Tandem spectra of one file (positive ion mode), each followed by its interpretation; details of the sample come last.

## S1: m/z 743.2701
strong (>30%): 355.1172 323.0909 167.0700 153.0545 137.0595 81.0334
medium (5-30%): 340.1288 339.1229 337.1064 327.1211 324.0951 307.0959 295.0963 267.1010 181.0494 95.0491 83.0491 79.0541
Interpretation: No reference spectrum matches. Candidate ion formulas, none certain: C42H39N4O9+ 0.13. By mass alone: 153.0545 C8H9O3+, 95.0491 C6H7O+, 83.0491 C5H7O+, 81.0334 C5H5O+, 79.0541 C6H7+. RT = 4.3 min

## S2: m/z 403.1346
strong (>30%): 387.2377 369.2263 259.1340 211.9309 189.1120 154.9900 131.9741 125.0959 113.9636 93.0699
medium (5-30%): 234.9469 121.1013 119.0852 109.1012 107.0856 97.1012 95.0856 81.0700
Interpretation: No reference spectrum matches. No confident formula. By mass alone: 125.0959 C8H13O+, 121.1013 C9H13+, 119.0852 C9H11+, 109.1012 C8H13+, 107.0856 C8H11+, 97.1012 C7H13+, 95.0856 C7H11+, 93.0699 C7H9+, 81.0700 C6H9+. RT = 5.8 min

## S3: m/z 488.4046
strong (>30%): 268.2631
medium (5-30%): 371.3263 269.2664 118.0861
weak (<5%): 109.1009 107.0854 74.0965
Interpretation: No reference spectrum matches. Candidate ion formulas, none certain: C26H54N3O5+ 0.54. Assuming C26H54N3O5+: main product ions: 371.3263 C21H43N2O3+, 268.2631 C17H34NO+, 118.0861 C5H12NO2+. RT = 5.8 min

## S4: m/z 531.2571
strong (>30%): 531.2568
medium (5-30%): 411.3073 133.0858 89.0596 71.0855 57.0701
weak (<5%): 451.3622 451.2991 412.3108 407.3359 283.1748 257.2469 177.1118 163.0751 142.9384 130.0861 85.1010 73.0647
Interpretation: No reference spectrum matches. No confident formula. Mass differences fit SO3 to 451.2991. By mass alone: 133.0858 C6H13O3+, 130.0861 C6H12NO2+, 89.0596 C4H9O2+, 85.1010 C6H13+, 73.0647 C4H9O+, 71.0855 C5H11+, 57.0701 C4H9+. Often a marker: 133.0858 (polyethylene glycol unit), 89.0596 (polyethylene glycol unit); isomers are possible. RT = 6.6 min

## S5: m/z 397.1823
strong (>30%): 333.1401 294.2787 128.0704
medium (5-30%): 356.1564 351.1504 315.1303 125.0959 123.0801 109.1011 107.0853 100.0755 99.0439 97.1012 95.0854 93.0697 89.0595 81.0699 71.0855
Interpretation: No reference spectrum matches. No confident formula. By mass alone: 128.0704 C6H10NO2+, 125.0959 C8H13O+, 123.0801 C8H11O+, 109.1011 C8H13+, 107.0853 C8H11+, 100.0755 C5H10NO+, 99.0439 C5H7O2+, 97.1012 C7H13+, 95.0854 C7H11+, 93.0697 C7H9+, 89.0595 C4H9O2+, 81.0699 C6H9+, 71.0855 C5H11+. RT = 6.1 min

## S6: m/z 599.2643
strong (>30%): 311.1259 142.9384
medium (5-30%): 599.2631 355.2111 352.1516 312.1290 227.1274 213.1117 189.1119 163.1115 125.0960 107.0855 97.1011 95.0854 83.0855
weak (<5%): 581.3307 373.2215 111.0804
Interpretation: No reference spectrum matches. No confident formula. By mass alone: 163.1115 C11H15O+, 125.0960 C8H13O+, 107.0855 C8H11+, 97.1011 C7H13+, 95.0854 C7H11+, 83.0855 C6H11+. RT = 5.9 min

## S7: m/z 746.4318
strong (>30%): 649.4484 [C32H66NaO11+ (H3NO3S lost)]
medium (5-30%): 650.4517 133.0857 [C6H13O3+] 89.0596 [C4H9O2+] 71.0855 [C5H11+]
weak (<5%): 177.1119 87.0439 [C4H7O2+] 85.1011 [C6H13+] 57.0701 [C4H9+]
Interpretation: Ion formula probably C32H69NNaO14S+. Another ion of the same compound would help confirm this. Confidence 0.85. RT = 6.8 min

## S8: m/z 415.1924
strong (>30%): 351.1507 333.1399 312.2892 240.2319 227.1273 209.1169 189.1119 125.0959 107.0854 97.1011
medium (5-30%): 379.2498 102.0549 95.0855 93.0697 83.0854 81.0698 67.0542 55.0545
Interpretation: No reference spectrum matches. No confident formula. By mass alone: 125.0959 C8H13O+, 107.0854 C8H11+, 102.0549 C4H8NO2+, 97.1011 C7H13+, 95.0855 C7H11+, 93.0697 C7H9+, 83.0854 C6H11+, 81.0698 C6H9+, 67.0542 C5H7+, 55.0545 C4H7+. RT = 5.3 min

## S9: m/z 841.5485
strong (>30%): 841.5471 [C40H82NaO16+ (precursor)] 443.2042
medium (5-30%): 444.2078 341.2656 [C18H38NaO4+]
weak (<5%): 342.2693 227.1274 184.0731 142.9385 125.0954 109.1005 95.0851
Interpretation: Ion C40H82NaO16+, likely [M+Na]+ of C40H82O16; structure open. Class: Organooxygen compounds. Another ion of the same compound would help confirm this. Confidence 0.85. RT = 6.5 min

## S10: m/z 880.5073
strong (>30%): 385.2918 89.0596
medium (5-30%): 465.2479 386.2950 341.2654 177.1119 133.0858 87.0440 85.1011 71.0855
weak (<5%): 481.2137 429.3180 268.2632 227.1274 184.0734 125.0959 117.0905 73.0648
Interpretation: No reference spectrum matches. No confident formula. By mass alone: 133.0858 C6H13O3+, 89.0596 C4H9O2+, 87.0440 C4H7O2+, 85.1011 C6H13+, 71.0855 C5H11+. Often a marker: 133.0858 (polyethylene glycol unit), 89.0596 (polyethylene glycol unit); isomers are possible. RT = 6.6 min

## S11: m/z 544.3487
strong (>30%): 125.0960 [C8H13O+] 107.0855 [C8H11+] 99.0440 [C5H7O2+] 59.0494 [C3H7O+]
medium (5-30%): 165.1274 [C11H17O+] 149.0957 [C10H13O+] 149.0595 [C9H9O2+] 143.1067 [C8H15O2+] 133.1009 [C10H13+] 127.1114 [C8H15O+] 123.0801 [C8H11O+] 109.1011 [C8H13+] 109.0647 [C7H9O+] 95.0854 [C7H11+] 93.0698 [C7H9+] 83.0855 [C6H11+] 81.0697 [C6H9+] 55.0545 [C4H7+]
Interpretation: Ion C28H50NO9+, likely [M+NH4]+ of C28H46O9; structure open. Confidence 0.80. RT = 6.0 min

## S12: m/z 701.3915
strong (>30%): 701.3909 [C30H62NaO16+ (precursor)]
medium (5-30%): 205.0470 181.0494 [C9H9O4+]
weak (<5%): 671.2295 459.1617 445.1465 206.0499 167.0699 [C9H11O3+] 163.0748 161.0592 [C10H9O2+] 140.0682 137.0596 [C8H9O2+]
Interpretation: Likely HO-PEG15-OH, OCCOCCOCCOCCOCCOCCOCCOCCOCCOCCOCCOCCOCCOCCOCCO (C30H62O16, [M+Na]+). Class: Organooxygen compounds. Another ion of the same compound would help confirm this. Confidence 0.83. RT = 3.5 min

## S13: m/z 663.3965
strong (>30%): 543.3866 133.0858 [C6H13O3+] 89.0596 [C4H9O2+]
medium (5-30%): 544.3900 257.2470 [C16H33O2+] 177.1120 [C8H17O4+] 130.0862 117.0909 [C6H13O2+] 87.0440 [C4H7O2+] 85.1011 [C6H13+] 73.0648 [C4H9O+] 71.0855 [C5H11+] 57.0701 [C4H9+]
weak (<5%): 583.4495 301.2737 [C18H37O3+] 239.0862 221.1383 97.1012 [C7H13+]
Interpretation: Ion C30H63O13S+, likely [M+H]+ of C30H62O13S; structure open. Confidence 0.81. RT = 6.8 min.
Chance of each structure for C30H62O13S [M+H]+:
  CCCCCCCCCCCCOCCOCCOCCOCCOCCOCCOCCOCCOCCOS(=O)(=O)O (0.45)
  not listed (0.55)

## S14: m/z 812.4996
strong (>30%): 133.0858 [C6H13O3+] 89.0596 [C4H9O2+]
medium (5-30%): 733.5493 732.5452 715.5193 [C36H75O13+ (H3NO3S lost)] 301.2730 [C18H37O3+] 257.2472 [C16H33O2+] 177.1119 [C8H17O4+] 117.0908 [C6H13O2+] 87.0440 [C4H7O2+] 85.1011 [C6H13+] 73.0647 [C4H9O+] 71.0855 [C5H11+] 57.0701 [C4H9+]
weak (<5%): 716.5287 221.1381 130.0862 97.1011 [C7H13+]
Interpretation: Tentatively CCCCCCCCCCCCOCCOCCOCCOCCOCCOCCOCCOCCOCCOCCOCCOCCOS(=O)(=O)O or a related isomer (C36H74O16S, [M+NH4]+). Confidence 0.51. RT = 6.9 min.
Chance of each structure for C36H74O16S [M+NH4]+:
  CCCCCCCCCCCCOCCOCCOCCOCCOCCOCCOCCOCCOCCOCCOCCOCCOS(=O)(=O)O (0.51)
  not listed (0.49)

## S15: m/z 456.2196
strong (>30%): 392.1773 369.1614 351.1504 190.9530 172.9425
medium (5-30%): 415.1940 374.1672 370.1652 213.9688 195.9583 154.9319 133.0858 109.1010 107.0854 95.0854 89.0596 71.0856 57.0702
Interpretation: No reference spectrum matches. No confident formula. By mass alone: 133.0858 C6H13O3+, 109.1010 C8H13+, 107.0854 C8H11+, 95.0854 C7H11+, 89.0596 C4H9O2+, 71.0856 C5H11+, 57.0702 C4H9+. Often a marker: 89.0596 (polyethylene glycol unit); isomers are possible. RT = 6.7 min

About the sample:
Source given for the study: built environment
Mass spectrometer: Q Exactive
Study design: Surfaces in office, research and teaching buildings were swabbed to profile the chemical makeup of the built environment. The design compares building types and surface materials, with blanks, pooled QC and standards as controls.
Material: metal surface swab
Setting: office building
Surface location: garbage_can
Method: C18 positive ESI Q Exactive Plus
Extract: 50% ethanol
Study: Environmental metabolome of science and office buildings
Tags: built environment
